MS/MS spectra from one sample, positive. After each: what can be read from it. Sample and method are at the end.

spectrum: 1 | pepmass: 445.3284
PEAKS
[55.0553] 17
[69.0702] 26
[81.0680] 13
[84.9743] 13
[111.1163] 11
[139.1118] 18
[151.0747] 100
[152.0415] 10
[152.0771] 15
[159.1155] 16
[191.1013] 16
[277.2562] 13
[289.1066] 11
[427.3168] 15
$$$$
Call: Peaks explained: 151.0747 C9H11O2+, 139.1118 C9H15O+, 111.1163 C8H15+, 69.0702 C5H9+. Tentative composition C28H45O4+. Class: Prenol lipids. (p = 0.82). Observed at 11.4 min.

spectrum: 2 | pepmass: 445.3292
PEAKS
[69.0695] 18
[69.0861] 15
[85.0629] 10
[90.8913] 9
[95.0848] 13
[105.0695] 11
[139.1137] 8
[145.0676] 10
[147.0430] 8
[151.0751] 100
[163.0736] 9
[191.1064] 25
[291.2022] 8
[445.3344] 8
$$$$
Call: Fragment formulas: 191.1064 C12H15O2+, 151.0751 C9H11O2+, 95.0848 C7H11+, 69.0695 C5H9+. Likely formula C28H44O4 ([M+H]+, ion C28H45O4+). Class: Prenol lipids. (p = 0.75). Observed at 11.4 min.

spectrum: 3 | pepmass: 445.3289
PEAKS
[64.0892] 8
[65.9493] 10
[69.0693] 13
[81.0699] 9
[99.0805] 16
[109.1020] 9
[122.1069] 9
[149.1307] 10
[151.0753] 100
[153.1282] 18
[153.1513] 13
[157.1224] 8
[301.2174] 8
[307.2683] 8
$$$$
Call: Assigned ions: 157.1224 C9H17O2+, 151.0753 C9H11O2+, 99.0805 C6H11O+, 81.0699 C6H9+, 69.0693 C5H9+. Likely formula C28H44O4 ([M+H]+, ion C28H45O4+). Class: Prenol lipids. (p = 0.70). Observed at 11.4 min.

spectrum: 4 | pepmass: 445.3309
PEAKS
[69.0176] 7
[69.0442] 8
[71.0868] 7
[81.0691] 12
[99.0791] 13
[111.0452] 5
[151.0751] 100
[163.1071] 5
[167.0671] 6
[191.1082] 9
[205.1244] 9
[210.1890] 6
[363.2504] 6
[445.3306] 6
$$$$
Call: Likely formula C28H44O4 ([M+H]+, ion C28H45O4+). A better scan would help confirm this. (p = 0.75). Observed at 11.4 min.

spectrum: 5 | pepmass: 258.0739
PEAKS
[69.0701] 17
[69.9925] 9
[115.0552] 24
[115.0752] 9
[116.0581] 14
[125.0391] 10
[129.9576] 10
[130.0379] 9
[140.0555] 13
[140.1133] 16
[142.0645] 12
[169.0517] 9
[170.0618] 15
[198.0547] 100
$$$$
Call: Likely formula C14H11NO4 ([M+H]+, ion C14H12NO4+). A better scan would help confirm this. (p = 0.78). Observed at 11.8 min.

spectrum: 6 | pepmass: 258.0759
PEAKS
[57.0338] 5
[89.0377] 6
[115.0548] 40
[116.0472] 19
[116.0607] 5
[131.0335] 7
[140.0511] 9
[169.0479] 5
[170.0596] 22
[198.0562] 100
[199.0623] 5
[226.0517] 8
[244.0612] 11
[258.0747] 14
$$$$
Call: The ion is C14H12NO4+. A better scan would help confirm this. Observed at 11.8 min.

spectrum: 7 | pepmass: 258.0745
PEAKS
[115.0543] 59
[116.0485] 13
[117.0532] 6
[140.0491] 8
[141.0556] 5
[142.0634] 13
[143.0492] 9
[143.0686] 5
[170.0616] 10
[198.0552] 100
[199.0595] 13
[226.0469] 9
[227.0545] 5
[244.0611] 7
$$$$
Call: Likely formula C14H11NO4 ([M+H]+, ion C14H12NO4+). A better scan would help confirm this. (p = 0.83). Observed at 11.9 min.

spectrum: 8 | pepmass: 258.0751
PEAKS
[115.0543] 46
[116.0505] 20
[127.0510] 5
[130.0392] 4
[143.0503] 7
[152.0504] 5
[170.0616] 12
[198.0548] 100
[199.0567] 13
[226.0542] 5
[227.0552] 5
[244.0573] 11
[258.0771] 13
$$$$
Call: Likely formula C14H11NO4 ([M+H]+, ion C14H12NO4+). A better scan would help confirm this. (p = 0.83). Observed at 11.9 min.

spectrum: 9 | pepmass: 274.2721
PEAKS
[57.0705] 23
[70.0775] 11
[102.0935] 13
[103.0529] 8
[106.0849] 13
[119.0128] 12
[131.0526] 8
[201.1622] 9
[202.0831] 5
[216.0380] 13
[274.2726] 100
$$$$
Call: The ion is C16H36NO2+. A better scan would help confirm this. Observed at 12.1 min.

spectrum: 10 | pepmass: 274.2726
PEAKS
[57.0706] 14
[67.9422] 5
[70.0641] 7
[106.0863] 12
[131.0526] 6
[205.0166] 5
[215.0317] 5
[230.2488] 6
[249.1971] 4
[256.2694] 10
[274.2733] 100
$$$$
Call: Main product ions: 106.0863 C4H12NO2+, 70.0641 C4H8N+, 57.0706 C4H9+. [M+H]+ of C16H35NO2; a weak lead is Lauryldiethanolamine, CCCCCCCCCCCCN(CCO)CCO or something close to it. Observed at 12.2 min.

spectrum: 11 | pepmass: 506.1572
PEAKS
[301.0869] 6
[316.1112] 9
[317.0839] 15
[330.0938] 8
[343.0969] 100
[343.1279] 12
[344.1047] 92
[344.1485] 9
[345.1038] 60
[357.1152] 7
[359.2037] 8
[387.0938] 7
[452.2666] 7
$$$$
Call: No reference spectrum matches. Tentative formulas, best first: C23H28N3O8S+, score 0.38. Mass differences fit C6H10O5 to 344.1047. Observed at 12.3 min.

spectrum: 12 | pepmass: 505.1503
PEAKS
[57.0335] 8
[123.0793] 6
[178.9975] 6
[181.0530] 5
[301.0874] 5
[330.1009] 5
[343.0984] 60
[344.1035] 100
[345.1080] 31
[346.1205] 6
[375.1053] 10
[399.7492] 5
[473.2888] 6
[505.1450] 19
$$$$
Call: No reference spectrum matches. No formula scored well. Mass differences fit C6H10O5 to 343.0984. By mass alone: 57.0335 C3H5O+. Observed at 12.3 min.

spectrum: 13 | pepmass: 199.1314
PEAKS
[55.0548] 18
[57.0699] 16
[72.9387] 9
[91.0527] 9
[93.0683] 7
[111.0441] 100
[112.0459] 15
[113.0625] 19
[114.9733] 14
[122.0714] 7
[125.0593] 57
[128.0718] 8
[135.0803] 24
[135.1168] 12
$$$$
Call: The ion is C11H19O3+. A better scan would help confirm this. (p = 0.95). Observed at 13.0 min.

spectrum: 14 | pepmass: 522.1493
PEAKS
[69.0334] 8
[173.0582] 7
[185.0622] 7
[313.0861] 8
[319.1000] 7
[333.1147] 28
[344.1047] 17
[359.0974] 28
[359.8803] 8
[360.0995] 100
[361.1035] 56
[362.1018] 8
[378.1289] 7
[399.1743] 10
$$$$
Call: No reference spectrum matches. Tentative formulas, best first: C21H29N3NaO9S+, score 0.12. Mass differences fit C6H10O5 to 360.0995. By mass alone: 69.0334 C4H5O+. Observed at 13.0 min.

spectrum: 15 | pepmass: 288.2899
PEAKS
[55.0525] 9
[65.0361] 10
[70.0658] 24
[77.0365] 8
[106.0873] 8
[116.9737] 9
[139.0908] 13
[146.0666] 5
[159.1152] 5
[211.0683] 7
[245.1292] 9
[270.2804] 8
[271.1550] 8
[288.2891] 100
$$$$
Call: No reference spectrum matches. No formula scored well. Mass differences fit H2O to 270.2804. Observed at 13.1 min.

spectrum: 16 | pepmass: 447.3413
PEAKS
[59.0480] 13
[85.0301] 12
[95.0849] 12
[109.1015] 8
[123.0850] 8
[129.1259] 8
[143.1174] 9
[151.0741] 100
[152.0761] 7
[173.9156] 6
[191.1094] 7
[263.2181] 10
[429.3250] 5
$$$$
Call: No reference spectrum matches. No formula scored well. By mass alone: 143.1174 C7H15N2O+, 109.1015 C8H13+, 95.0849 C7H11+. Observed at 13.2 min.

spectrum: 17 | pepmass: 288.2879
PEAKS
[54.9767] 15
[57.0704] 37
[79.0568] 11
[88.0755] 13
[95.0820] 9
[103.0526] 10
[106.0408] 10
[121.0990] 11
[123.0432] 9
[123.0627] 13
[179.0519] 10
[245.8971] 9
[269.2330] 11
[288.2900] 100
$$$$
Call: Peaks explained: 88.0755 C4H10NO+, 57.0704 C4H9+. Tentative composition C17H38NO2+. Observed at 13.2 min.

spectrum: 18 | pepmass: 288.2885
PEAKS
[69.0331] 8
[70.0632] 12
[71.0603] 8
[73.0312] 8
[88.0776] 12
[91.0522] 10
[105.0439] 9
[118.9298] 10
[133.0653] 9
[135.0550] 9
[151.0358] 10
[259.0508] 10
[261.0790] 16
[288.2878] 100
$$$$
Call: Tentative composition C17H38NO2+. Observed at 13.3 min.

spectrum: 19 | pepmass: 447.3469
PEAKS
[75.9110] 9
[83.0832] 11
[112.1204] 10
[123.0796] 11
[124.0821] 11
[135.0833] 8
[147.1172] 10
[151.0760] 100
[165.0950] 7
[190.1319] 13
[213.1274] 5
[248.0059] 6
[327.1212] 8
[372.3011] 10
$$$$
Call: Likely formula C28H46O4 ([M+H]+, ion C28H47O4+). A better scan would help confirm this. (p = 0.71). Observed at 13.3 min.
Candidates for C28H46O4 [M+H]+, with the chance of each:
  13'-Carboxy-gamma-tocopherol, Cc1c(O)cc2c(c1C)OC(C)(CCCC(C)CCCC(C)CCCC(C)C(=O)O)CC2: 14%
  COc1cc(C)c2c(c1)CCC(C)(CCCC(C)CCCC(C)CCCC(C)C(=O)O)O2: 3%
  other: 83%

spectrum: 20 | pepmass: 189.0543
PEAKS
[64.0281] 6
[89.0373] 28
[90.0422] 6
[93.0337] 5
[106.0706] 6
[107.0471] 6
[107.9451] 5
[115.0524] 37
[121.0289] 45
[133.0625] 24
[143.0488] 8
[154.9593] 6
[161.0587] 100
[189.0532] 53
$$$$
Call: Likely formula C11H8O3 ([M+H]+, ion C11H9O3+). A better scan would help confirm this. (p = 0.75). Observed at 13.6 min.
Candidates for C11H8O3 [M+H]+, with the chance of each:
  Plumbagin, CC1=CC(=O)c2c(O)cccc2C1=O: 27%
  Isoplumbagin, CC1=CC(=O)c2cccc(O)c2C1=O: 6%
  other: 67%

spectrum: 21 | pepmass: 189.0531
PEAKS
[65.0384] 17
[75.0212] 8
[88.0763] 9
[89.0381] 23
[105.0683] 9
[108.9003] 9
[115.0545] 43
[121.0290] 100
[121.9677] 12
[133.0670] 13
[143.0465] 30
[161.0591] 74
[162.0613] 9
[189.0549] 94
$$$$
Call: Likely formula C11H8O3 ([M+H]+, ion C11H9O3+). A better scan would help confirm this. (p = 0.78). Observed at 13.6 min.
Candidates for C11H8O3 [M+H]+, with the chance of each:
  Plumbagin, CC1=CC(=O)c2c(O)cccc2C1=O: 30%
  Isoplumbagin, CC1=CC(=O)c2cccc(O)c2C1=O: 6%
  other: 64%

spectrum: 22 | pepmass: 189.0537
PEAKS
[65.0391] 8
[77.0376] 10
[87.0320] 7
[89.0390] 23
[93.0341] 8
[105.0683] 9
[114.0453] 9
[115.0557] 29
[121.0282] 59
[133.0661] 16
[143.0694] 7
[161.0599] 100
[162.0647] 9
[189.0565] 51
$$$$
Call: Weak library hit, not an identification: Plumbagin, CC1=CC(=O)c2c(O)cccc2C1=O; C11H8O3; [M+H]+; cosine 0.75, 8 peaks. Tentative formulas, best first: C11H9O3+, score 0.88. Assuming C11H9O3+: main product ions: 161.0599 C10H9O2+, 121.0282 C7H5O2+. Mass differences fit CO to 161.0599. Observed at 13.6 min.

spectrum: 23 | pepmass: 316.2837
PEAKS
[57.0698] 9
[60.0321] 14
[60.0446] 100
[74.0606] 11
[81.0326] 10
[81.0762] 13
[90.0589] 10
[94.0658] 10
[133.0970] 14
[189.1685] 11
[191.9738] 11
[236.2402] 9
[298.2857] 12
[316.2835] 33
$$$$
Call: Fragments: 74.0606 C3H8NO+, 60.0446 C2H6NO+. Likely formula C18H37NO3 ([M+H]+, ion C18H38NO3+). (p = 0.85). Observed at 13.6 min.

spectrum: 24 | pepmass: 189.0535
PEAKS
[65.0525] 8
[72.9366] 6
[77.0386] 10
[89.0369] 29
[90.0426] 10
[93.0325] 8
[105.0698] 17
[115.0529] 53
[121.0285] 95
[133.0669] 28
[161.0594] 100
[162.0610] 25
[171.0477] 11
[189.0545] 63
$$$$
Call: [M+H]+ of C11H8O3; a weak lead is Plumbagin, CC1=CC(=O)c2c(O)cccc2C1=O or something close to it. A better scan would help confirm this. (p = 0.50). Observed at 13.6 min.
Candidates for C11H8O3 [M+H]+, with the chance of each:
  Plumbagin, CC1=CC(=O)c2c(O)cccc2C1=O: 30%
  Isoplumbagin, CC1=CC(=O)c2cccc(O)c2C1=O: 6%
  other: 64%

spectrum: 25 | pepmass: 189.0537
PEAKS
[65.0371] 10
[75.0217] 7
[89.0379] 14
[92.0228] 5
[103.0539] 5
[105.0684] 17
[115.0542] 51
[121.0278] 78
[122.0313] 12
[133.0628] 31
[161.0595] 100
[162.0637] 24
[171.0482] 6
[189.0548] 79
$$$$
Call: [M+H]+ of C11H8O3; a weak lead is Plumbagin, CC1=CC(=O)c2c(O)cccc2C1=O or something close to it. A better scan would help confirm this. (p = 0.50). Observed at 13.6 min.
Candidates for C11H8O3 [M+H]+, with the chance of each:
  Plumbagin, CC1=CC(=O)c2c(O)cccc2C1=O: 30%
  Isoplumbagin, CC1=CC(=O)c2cccc(O)c2C1=O: 6%
  other: 64%

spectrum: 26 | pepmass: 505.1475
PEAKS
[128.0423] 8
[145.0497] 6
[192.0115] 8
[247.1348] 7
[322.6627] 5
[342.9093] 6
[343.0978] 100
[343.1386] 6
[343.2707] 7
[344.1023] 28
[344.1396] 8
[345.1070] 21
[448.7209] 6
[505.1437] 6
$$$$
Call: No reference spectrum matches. Tentative formulas, best first: C25H27N2NaO6P+, score 0.14. Observed at 14.2 min.

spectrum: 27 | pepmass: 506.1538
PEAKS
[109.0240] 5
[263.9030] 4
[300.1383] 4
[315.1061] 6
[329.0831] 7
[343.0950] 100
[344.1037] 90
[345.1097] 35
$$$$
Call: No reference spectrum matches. Tentative formulas, best first: C26H24N3O8+, score 0.19. Mass differences fit C6H10O5 to 344.1037. Observed at 14.2 min.

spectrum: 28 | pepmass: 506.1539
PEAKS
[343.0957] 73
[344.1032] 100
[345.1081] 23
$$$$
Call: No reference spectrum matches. Tentative formulas, best first: C26H24N3O8+, score 0.20. Mass differences fit C6H10O5 to 344.1032. Observed at 14.3 min.

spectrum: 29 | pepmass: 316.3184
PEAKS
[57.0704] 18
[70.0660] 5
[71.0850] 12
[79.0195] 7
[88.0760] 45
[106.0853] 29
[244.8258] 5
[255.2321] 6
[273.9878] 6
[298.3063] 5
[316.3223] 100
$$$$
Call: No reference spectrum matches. No formula scored well. By mass alone: 88.0760 C4H10NO+, 71.0850 C5H11+, 57.0704 C4H9+. Observed at 14.7 min.

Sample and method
Source: Nepenthes x ventrata
Acquired on: Bruker Daltonics maXis series
Sample: method: concentrated injection, positive mode; material: leaf blade; extract: polar (methanol buffer); treatment: fed Drosophila melanogaster; time: 72 h
Title: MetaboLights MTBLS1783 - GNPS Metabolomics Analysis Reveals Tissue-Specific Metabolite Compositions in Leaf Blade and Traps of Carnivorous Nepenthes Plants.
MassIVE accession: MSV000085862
